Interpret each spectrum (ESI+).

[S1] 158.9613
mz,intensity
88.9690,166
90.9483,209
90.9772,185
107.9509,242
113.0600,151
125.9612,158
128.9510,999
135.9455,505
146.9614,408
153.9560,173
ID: Reads as inorganic or metal-containing ion. Estimated probability 0.80. RT 813 s.

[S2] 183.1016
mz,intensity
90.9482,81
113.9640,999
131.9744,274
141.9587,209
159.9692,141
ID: Reads as inorganic or metal-containing ion. Estimated probability 0.80. RT 806 s.

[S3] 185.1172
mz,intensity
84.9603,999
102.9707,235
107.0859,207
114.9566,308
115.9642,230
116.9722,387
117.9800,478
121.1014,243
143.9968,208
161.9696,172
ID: Ion formula probably C10H17O3+. This spectrum alone may not be enough to confirm it. Some main peaks are unassigned, so the spectrum may be mixed. RT 808 s.

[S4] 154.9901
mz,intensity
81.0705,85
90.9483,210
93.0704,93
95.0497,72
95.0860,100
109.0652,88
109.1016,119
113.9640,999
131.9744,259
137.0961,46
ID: Probably not a sample metabolite as such: iron adduct ion, FeC4H7N2O+. Estimated probability 0.92. RT 810 s.

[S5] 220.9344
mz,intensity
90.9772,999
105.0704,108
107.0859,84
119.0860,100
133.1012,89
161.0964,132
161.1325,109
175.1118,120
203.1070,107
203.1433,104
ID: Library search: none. No formula scored well. RT 810 s.

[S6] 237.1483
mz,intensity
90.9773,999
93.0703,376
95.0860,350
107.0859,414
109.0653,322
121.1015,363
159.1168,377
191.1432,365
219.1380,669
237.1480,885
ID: The ion is C14H21O3+. Estimated probability 0.99. RT 809 s.
Peak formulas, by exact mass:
m/z 237.1480 C14H21O3+ precursor
m/z 219.1380 C14H19O2+ (H2O lost)
m/z 191.1432 C13H19O+ (CH2O2 lost)
m/z 159.1168 C12H15+ (C2H6O3 lost)
m/z 109.0653 C7H9O+
m/z 107.0859 C8H11+
m/z 95.0860 C7H11+
m/z 93.0703 C7H9+

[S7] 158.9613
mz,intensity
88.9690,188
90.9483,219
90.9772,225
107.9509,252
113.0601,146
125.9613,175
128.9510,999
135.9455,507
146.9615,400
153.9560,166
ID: Reads as inorganic or metal-containing ion. Estimated probability 0.80. RT 807 s.

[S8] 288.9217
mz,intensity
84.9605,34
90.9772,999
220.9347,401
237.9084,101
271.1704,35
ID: Reads as inorganic or metal-containing ion. A better scan would help confirm this. Estimated probability 0.78. RT 810 s.

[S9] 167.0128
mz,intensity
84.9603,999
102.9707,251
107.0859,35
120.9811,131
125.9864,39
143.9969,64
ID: Reads as inorganic or metal-containing ion. Estimated probability 0.80. RT 806 s.

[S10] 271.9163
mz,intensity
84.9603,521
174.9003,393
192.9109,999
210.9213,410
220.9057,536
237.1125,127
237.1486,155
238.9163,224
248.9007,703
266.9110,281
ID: Reads as inorganic or metal-containing ion. Estimated probability 0.80. RT 812 s.

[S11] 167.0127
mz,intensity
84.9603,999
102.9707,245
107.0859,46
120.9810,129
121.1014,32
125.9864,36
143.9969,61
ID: Reads as inorganic or metal-containing ion. Estimated probability 0.80. RT 812 s.

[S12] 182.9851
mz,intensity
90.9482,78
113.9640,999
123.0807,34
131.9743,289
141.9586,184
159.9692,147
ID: Reads as inorganic or metal-containing ion. Estimated probability 0.80. RT 809 s.

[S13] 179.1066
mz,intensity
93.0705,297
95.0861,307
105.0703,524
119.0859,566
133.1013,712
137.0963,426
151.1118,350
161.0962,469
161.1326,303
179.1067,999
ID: Ion C11H15O2+, likely [M+H]+ of C11H14O2; structure open. Estimated probability 0.75. RT 807 s.
Structure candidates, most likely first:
Loliolide, CC1(C)CC(O)CC2(C)OC(=O)C=C12 as [M+H-H2O]+: 0.19
4a,7-dimethyl-6,8a-dihydro-5H-chromen-2-one, CC1=CC2OC(=O)C=CC2(C)CC1 as [M+H]+: 0.04
something else: 0.77
Peak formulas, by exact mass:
m/z 179.1067 C11H15O2+ precursor
m/z 161.0962 C11H13O+ (H2O lost)
m/z 151.1118 C10H15O+ (CO lost)
m/z 119.0859 C9H11+ (C2H4O2 lost)
m/z 105.0703 C8H9+ (C3H6O2 lost)
m/z 95.0861 C7H11+ (C4H4O2 lost)
m/z 93.0705 C7H9+ (C4H6O2 lost)

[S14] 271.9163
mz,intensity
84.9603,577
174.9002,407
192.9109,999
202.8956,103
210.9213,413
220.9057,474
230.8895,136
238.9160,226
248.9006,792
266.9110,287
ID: Reads as inorganic or metal-containing ion. Estimated probability 0.80. RT 806 s.

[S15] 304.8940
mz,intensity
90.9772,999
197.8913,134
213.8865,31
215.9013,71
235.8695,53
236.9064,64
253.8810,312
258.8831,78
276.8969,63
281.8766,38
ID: Reads as inorganic or metal-containing ion. Estimated probability 0.80. RT 807 s.

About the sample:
Study organism: Lingulodinium
MS platform: Q Exactive
Setting: coastal pier, red tide bloom
Method: positive mode
Material: sea spray aerosol (PPL extracted)
Study: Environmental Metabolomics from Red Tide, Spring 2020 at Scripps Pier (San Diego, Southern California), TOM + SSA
